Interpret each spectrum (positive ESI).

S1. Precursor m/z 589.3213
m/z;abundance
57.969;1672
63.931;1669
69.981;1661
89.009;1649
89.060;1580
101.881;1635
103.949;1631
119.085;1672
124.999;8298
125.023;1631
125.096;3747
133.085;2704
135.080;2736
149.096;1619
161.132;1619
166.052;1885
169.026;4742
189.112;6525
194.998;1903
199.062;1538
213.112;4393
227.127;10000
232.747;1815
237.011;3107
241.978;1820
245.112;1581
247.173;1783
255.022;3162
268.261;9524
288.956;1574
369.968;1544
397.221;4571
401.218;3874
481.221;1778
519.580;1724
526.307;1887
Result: Ion formula C29H49O12+; adduct and structure open. Another ion of the same compound would help confirm this. It comes off at 8.3 min.

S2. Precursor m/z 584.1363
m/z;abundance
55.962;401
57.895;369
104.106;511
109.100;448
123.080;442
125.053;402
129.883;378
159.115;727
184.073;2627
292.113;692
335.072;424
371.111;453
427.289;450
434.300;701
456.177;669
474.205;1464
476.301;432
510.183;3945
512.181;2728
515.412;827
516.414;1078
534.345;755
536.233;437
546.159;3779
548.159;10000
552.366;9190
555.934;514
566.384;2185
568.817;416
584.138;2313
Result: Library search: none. No formula scored well. Losses from the precursor: HCl to 548.159. Small ions: 159.115 C12H15+, 104.106 C5H14NO+. It comes off at 8.4 min.

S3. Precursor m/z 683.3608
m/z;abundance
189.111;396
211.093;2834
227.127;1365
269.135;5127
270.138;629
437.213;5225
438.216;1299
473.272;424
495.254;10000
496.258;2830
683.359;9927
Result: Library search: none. No formula scored well. It comes off at 8.6 min.

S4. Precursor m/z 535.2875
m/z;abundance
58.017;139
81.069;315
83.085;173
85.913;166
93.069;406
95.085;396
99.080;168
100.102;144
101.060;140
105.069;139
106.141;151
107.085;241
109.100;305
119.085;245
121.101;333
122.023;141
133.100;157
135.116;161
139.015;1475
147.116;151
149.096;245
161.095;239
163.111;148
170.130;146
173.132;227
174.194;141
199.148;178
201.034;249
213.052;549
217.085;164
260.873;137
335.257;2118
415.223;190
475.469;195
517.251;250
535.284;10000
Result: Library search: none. No formula scored well. Small ions: 173.132 C13H17+, 163.111 C11H15O+, 149.096 C10H13O+, 147.116 C11H15+, 133.100 C10H13+, 121.101 C9H13+, 119.085 C9H11+, 109.100 C8H13+, 107.085 C8H11+, 105.069 C8H9+, 101.060 C5H9O2+, 99.080 C6H11O+, 95.085 C7H11+, 93.069 C7H9+, 83.085 C6H11+, 81.069 C6H9+. It comes off at 8.8 min.

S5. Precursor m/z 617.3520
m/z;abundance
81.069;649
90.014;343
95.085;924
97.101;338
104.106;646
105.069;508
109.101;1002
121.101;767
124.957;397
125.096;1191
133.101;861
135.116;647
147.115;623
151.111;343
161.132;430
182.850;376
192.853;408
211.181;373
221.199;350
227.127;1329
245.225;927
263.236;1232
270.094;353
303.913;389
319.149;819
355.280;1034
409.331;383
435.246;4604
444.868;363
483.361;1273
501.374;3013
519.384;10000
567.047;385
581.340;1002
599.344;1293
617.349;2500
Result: Ion formula C31H53O12+; adduct and structure open. Another ion of the same compound would help confirm this. It comes off at 9.1 min.

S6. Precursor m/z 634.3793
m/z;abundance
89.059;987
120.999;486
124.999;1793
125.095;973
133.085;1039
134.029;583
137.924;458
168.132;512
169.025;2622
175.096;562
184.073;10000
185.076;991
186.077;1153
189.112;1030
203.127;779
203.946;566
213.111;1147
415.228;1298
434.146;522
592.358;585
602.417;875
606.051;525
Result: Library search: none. No formula scored well. Small ions: 133.085 C6H13O3+, 125.095 C8H13O+, 89.059 C4H9O2+. It comes off at 9.6 min.

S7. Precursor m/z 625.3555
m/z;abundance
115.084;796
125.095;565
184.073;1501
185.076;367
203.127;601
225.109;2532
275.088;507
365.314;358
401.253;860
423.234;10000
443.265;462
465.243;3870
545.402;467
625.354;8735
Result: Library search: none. No formula scored well. Small ions: 125.095 C8H13O+. It comes off at 9.7 min.

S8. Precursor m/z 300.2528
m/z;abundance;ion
81.069;362;
90.054;10000;C3H8NO2+
95.085;901;C7H11+
109.100;504;C8H13+
244.169;366;
268.225;644;C16H30NO2+
272.209;317;
282.190;528;
285.124;340;
289.003;329;
Result: Tentatively Ala-C14:0, CCCCCCCCCCCCCC(=O)NC(C)C(=O)O or a related isomer (C17H33NO3, [M+H]+). (p = 0.59). It comes off at 9.9 min.
Structure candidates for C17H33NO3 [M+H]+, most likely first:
Ala-C14:0, CCCCCCCCCCCCCC(=O)NC(C)C(=O)O, p=0.26
2-[methyl(tetradecanoyl)amino]acetic acid, CCCCCCCCCCCCCC(=O)N(C)CC(=O)O, p=0.12
other, p=0.62

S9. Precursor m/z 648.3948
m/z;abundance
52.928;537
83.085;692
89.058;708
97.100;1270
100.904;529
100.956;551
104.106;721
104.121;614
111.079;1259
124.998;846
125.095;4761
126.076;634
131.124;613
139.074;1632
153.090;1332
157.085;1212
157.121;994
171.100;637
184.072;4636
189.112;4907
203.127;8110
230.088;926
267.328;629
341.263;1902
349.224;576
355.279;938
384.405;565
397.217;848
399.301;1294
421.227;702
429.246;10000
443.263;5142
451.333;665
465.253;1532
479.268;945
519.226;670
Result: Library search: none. No formula scored well. Small ions: 171.100 C9H15O3+, 157.121 C9H17O2+, 157.085 C8H13O3+, 125.095 C8H13O+, 111.079 C7H11O+, 83.085 C6H11+. It comes off at 10.1 min.

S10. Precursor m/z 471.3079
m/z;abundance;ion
57.069;1005;C4H9+
71.085;2311;C5H11+
73.064;429;C4H9O+
83.085;363;
85.101;2142;C6H13+
89.059;7749;C4H9O2+
97.101;497;C7H13+
98.983;842;H4O4P+
107.070;538;C4H11O3+
111.116;333;
124.999;10000;C2H6O4P+
130.086;431;
133.085;4109;C6H13O3+
143.010;676;C2H8O5P+
169.025;7031;C4H10O5P+
177.111;2256;C8H17O4+
187.036;1390;C4H12O6P+
213.051;1300;C6H14O6P+
231.062;2170;C6H16O7P+
257.077;862;C8H18O7P+
275.088;4504;C8H20O8P+
471.313;2759;
Result: Likely CCCCCCCCCCCCCCOCCOCCOCCOCCOP(=O)(O)O or a close isomer (C22H47O8P, [M+H]+). Class: Organic phosphoric acids and derivatives. (p = 0.72). It comes off at 10.5 min.
Structure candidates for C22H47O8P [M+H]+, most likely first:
CCCCCCCCCCCCCCOCCOCCOCCOCCOP(=O)(O)O, p=0.72
other, p=0.28

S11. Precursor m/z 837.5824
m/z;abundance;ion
184.073;1207;C9H12O4+•
279.059;3325;C8H17NaO7P+
323.085;9521;C10H21NaO8P+
324.089;860;
337.270;684;C19H38NaO3+
355.284;466;
367.111;10000;C12H25NaO9P+
368.115;1245;
381.296;1089;C21H42NaO4+
382.299;315;
399.306;2247;C21H44NaO5+
400.308;512;
411.137;4097;
412.142;517;
425.323;1035;C25H45O5+
435.245;373;
443.332;6709;C23H48NaO6+
444.336;1667;
455.164;404;C16H33NaO11P+
461.262;389;
469.348;937;C25H50NaO6+
479.273;581;C21H45NaO8P+
487.358;8252;C25H52NaO7+
488.361;2310;
505.286;949;C23H47NaO8P+
523.298;539;C23H49NaO9P+
531.384;5645;C27H56NaO8+
532.388;1488;
549.312;831;C25H51NaO9P+
550.320;310;
567.321;539;
575.413;786;C31H59O9+
593.338;695;C27H55NaO10P+
611.345;321;
837.579;8589;C42H87NaO12P+ precursor
Result: Ion formula probably C42H87NaO12P+. (p = 0.54). It comes off at 10.6 min.
Structure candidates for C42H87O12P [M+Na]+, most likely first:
CCCCCCCCCCCCCOCCOCCOCCOCCOP(=O)(O)OCCOCCOCCOCCOCCCCCCCCCCCCC (in silico), p=0.10
CCCCCCCCCCCCCOCCOCCOCCOCCOCCOP(=O)(O)OCCOCCOCCOCCCCCCCCCCCCC (in silico), p=0.03
other, p=0.87

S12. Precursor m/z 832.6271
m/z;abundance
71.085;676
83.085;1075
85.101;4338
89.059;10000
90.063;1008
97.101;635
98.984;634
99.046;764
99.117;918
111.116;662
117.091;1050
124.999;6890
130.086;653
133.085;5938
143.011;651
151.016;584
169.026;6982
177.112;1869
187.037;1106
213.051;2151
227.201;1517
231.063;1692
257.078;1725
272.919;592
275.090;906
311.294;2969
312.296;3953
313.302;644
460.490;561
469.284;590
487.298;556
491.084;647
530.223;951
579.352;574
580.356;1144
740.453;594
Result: Ion formula probably C42H88NO14+. What was isolated is the M+2 isotope of that ion. It comes off at 11.1 min.

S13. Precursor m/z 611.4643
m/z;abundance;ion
57.069;1755;C4H9+
71.085;3401;C5H11+
73.064;572;C4H9O+
83.085;449;C6H11+
85.101;3064;C6H13+
89.059;9829;
97.101;510;C7H13+
98.984;1377;H4O4P+
99.116;465;C7H15+
107.070;774;C4H11O3+
111.116;369;
117.090;387;
124.999;10000;C2H6O4P+
130.085;764;
133.085;4177;
143.010;725;C2H8O5P+
166.026;324;
169.025;7666;C4H10O5P+
177.111;2148;
187.036;1508;C4H12O6P+
213.052;1450;C6H14O6P+
231.062;2069;C6H16O7P+
257.078;943;C8H18O7P+
275.088;4512;C8H20O8P+
283.262;545;C18H35O2+
443.275;1065;C20H44O8P+
Result: Likely formula C32H67O8P ([M+H]+, ion C32H68O8P+). This scan alone may not settle the call. (p = 0.78). It comes off at 11.2 min.
Structure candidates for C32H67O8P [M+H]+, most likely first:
bis[2-(2-dodecoxyethoxy)ethyl] hydrogen phosphate, CCCCCCCCCCCCOCCOCCOP(=O)(O)OCCOCCOCCCCCCCCCCCC, p=0.20
other, p=0.80

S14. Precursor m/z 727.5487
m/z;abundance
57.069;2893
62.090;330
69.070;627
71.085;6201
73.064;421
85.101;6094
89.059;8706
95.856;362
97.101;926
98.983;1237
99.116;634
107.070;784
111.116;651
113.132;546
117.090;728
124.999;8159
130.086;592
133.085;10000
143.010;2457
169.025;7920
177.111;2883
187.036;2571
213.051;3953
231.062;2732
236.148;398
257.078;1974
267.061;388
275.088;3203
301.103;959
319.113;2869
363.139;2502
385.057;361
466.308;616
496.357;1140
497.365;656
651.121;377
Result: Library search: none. Formula candidates: C38H80O10P+ (score 0.12, explains 100%). Small ions: 133.085 C6H13O3+, 130.086 C6H12NO2+, 117.090 C6H13O2+, 111.116 C8H15+, 107.070 C4H11O3+, 99.116 C7H15+, 97.101 C7H13+, 89.059 C4H9O2+, 85.101 C6H13+, 71.085 C5H11+, 69.070 C5H9+, 57.069 C4H9+. It comes off at 11.2 min.

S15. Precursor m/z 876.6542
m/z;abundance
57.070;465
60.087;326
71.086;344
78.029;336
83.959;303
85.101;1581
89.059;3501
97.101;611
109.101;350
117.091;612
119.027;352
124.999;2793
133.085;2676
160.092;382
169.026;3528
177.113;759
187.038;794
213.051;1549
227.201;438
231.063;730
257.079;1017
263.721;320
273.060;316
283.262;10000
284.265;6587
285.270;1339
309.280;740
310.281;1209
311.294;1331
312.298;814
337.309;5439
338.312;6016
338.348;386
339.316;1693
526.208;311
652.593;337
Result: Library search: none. No formula scored well. Small ions: 133.085 C6H13O3+, 89.059 C4H9O2+, 85.101 C6H13+. It comes off at 11.3 min.

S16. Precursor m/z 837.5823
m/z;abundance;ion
279.059;3916;C8H17NaO7P+
280.062;344;
323.085;10000;C10H21NaO8P+
324.089;1173;
337.270;850;C19H38NaO3+
355.282;368;
367.111;7119;C12H25NaO9P+
368.114;1141;
381.297;884;C21H42NaO4+
399.306;3003;C21H44NaO5+
400.310;790;
411.137;2350;C14H29NaO10P+
412.143;447;
425.322;714;C23H46NaO5+
443.333;7266;C23H48NaO6+
444.336;2001;
461.262;370;
469.348;442;C25H50NaO6+
479.271;748;C21H45NaO8P+
487.358;5894;C25H52NaO7+
488.362;1912;
505.287;830;C23H47NaO8P+
523.297;677;C23H49NaO9P+
531.384;2986;C27H56NaO8+
532.388;1142;
549.312;811;C25H51NaO9P+
567.319;352;
593.339;391;
837.579;7588;C42H87NaO12P+ precursor
Result: Ion formula probably C42H87NaO12P+. (p = 0.54). It comes off at 11.5 min.
Structure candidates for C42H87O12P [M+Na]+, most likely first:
CCCCCCCCCCCCCOCCOCCOCCOCCOP(=O)(O)OCCOCCOCCOCCOCCCCCCCCCCCCC (in silico), p=0.10
CCCCCCCCCCCCCOCCOCCOCCOCCOCCOP(=O)(O)OCCOCCOCCOCCCCCCCCCCCCC (in silico), p=0.03
other, p=0.87

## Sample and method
Source given for the study: environmental samples
Mass spectrometer: LTQ Orbitrap Elite
Study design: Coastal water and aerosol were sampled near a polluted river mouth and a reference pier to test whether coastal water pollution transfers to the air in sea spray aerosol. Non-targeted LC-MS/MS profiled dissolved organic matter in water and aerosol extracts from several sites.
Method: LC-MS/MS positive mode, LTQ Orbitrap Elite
Latitude and longitude as deposited: 32.87 N, 117.26 W
Setting: pier ocean water
Extract: PPL solid-phase extraction
Material: seawater or river water
Study: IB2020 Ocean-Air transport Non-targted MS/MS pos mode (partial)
